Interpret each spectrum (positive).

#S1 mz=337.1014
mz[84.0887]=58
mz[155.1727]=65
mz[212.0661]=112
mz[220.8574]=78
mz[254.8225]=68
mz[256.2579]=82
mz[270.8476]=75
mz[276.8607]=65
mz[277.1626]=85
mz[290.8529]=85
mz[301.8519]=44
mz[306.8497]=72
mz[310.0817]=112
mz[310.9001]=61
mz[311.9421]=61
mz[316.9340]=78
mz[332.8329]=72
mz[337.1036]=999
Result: Best ion formula, uncertain: C18H18NaO5+. A better scan would help confirm this. It comes off at 11.3 min.

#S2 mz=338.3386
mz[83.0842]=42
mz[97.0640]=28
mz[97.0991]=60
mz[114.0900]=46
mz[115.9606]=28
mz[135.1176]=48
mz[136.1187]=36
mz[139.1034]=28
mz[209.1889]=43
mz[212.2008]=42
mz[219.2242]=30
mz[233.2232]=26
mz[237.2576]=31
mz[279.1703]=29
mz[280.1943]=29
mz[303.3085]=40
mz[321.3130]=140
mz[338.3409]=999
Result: Composition C22H44NO+; not identified further. A better scan would help confirm this. It comes off at 11.4 min.

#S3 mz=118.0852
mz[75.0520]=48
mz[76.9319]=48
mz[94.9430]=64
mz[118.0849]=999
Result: Best ion formula, uncertain: C5H12NO2+. A better scan would help confirm this. It comes off at 11.5 min.

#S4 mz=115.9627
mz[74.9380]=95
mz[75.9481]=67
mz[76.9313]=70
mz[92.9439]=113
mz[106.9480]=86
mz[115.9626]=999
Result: Likely inorganic or metal-containing ion. A better scan would help confirm this. It comes off at 11.7 min.

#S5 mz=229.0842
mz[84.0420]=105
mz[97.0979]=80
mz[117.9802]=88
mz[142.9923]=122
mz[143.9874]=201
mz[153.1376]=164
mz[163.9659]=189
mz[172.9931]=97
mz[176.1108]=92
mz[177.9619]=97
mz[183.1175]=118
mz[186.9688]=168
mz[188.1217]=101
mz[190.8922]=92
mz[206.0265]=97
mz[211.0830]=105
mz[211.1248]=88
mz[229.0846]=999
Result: Composition C14H13O3+; not identified further. A better scan would help confirm this. Much of the strong signal is not assigned to this ion. It comes off at 11.9 min.

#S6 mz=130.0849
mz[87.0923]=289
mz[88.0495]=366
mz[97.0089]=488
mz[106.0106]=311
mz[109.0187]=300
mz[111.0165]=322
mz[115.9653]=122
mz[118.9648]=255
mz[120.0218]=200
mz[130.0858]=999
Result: Best ion formula, uncertain: C6H12NO2+. A better scan would help confirm this. Much of the strong signal is not assigned to this ion. It comes off at 12.0 min.

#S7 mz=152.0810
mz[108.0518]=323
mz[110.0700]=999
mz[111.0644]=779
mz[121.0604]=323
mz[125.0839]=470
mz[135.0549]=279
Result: Composition C7H10N3O+; not identified further. A better scan would help confirm this. It comes off at 12.5 min.

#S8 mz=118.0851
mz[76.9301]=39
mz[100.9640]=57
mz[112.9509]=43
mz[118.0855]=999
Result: Composition C5H12NO2+; not identified further. A better scan would help confirm this. It comes off at 12.7 min.

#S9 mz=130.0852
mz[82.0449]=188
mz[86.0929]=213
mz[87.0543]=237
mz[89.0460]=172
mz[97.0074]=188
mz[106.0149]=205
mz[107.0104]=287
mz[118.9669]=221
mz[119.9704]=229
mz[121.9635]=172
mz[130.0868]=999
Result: Best ion formula, uncertain: C6H12NO2+. A better scan would help confirm this. It comes off at 12.8 min.

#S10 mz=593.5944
mz[203.0644]=40
mz[309.3231]=257
mz[310.3090]=999 [C20H40NO+]
mz[310.9847]=39
mz[311.2675]=42 [C18H35N2O2+]
mz[311.3110]=300
mz[327.3041]=57
mz[327.3362]=353 [C20H43N2O+]
mz[328.3382]=102
mz[338.3391]=38
mz[355.3767]=39
mz[365.1816]=54
mz[509.9795]=48
mz[514.5991]=61
mz[524.5410]=40 [C34H70NO2+]
mz[585.9544]=40
mz[591.4450]=45
mz[593.5986]=689 [C38H77N2O2+ precursor]
Result: [M+H]+ of C38H76N2O2; a weak lead is CCCCCCCCCCCCCCCCCC(=O)NCCNC(=O)CCCCCCCCCCCCCCCCC or something close to it. A better scan would help confirm this. It comes off at 12.9 min.
Ranked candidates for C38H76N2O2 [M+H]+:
  CCCCCCCCCCCCCCCCCC(=O)NCCNC(=O)CCCCCCCCCCCCCCCCC 59%
  N-(2-aminoethyl)-N-octadecanoyloctadecanamide, CCCCCCCCCCCCCCCCCC(=O)N(CCN)C(=O)CCCCCCCCCCCCCCCCC 4%
  other 37%

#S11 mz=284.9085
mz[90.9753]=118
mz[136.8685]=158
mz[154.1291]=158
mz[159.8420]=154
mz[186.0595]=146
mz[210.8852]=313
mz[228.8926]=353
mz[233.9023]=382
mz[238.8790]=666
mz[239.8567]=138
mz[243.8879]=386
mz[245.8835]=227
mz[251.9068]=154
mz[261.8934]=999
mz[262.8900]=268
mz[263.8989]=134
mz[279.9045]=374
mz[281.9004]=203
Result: No annotation. It comes off at 13.3 min.

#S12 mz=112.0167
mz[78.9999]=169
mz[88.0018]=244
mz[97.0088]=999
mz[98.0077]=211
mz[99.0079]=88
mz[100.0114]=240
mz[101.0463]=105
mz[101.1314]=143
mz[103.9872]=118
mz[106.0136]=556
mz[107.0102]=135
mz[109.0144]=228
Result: No confident match or formula. It comes off at 14.1 min.

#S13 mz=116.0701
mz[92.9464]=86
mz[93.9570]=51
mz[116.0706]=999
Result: Best ion formula, uncertain: C5H10NO2+. A better scan would help confirm this. It comes off at 14.3 min.

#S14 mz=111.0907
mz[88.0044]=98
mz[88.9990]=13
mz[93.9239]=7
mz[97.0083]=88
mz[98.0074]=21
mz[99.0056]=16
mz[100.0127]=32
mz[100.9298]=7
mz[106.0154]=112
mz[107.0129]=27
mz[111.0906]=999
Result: Best ion formula, uncertain: C6H11N2+. A better scan would help confirm this. It comes off at 14.6 min.

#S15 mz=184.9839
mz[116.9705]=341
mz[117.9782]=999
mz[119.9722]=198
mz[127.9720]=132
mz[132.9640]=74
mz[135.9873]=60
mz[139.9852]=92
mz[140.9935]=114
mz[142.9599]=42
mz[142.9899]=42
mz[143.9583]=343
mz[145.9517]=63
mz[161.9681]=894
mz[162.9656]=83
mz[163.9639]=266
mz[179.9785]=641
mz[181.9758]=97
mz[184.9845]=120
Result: Likely inorganic or metal-containing ion. It comes off at 14.7 min.

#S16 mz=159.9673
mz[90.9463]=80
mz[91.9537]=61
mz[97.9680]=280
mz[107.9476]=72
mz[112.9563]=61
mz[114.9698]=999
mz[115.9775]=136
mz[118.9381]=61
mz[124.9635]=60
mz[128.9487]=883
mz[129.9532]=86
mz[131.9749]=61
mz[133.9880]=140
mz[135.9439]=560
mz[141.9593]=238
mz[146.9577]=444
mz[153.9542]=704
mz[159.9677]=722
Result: Likely inorganic or metal-containing ion. It comes off at 14.8 min.

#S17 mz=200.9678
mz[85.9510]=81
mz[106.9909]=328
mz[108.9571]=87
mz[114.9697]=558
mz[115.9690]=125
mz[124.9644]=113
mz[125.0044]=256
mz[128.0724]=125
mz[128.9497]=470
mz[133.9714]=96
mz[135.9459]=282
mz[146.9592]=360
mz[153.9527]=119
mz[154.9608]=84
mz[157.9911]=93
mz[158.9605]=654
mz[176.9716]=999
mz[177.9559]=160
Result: Likely inorganic or metal-containing ion. It comes off at 15.0 min.

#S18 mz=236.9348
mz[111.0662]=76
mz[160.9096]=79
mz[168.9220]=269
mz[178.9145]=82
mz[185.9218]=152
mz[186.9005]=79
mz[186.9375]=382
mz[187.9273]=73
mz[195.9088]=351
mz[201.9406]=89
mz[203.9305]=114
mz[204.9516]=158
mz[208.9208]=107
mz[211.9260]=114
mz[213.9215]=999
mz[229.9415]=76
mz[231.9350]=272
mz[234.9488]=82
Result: Likely inorganic or metal-containing ion. A better scan would help confirm this. It comes off at 15.0 min.

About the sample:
Organism or sample type: Citrus sinensis
Mass spectrometer: maXis 4G
Study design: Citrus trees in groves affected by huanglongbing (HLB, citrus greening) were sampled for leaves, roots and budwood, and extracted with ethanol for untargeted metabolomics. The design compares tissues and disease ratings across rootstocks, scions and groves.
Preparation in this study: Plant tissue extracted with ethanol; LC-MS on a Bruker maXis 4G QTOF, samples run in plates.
Sample metadata: material: Budwood; hlb disease rating: 3; genotype: rootstock: Cleopatra Mandarin; strain: Temple
Data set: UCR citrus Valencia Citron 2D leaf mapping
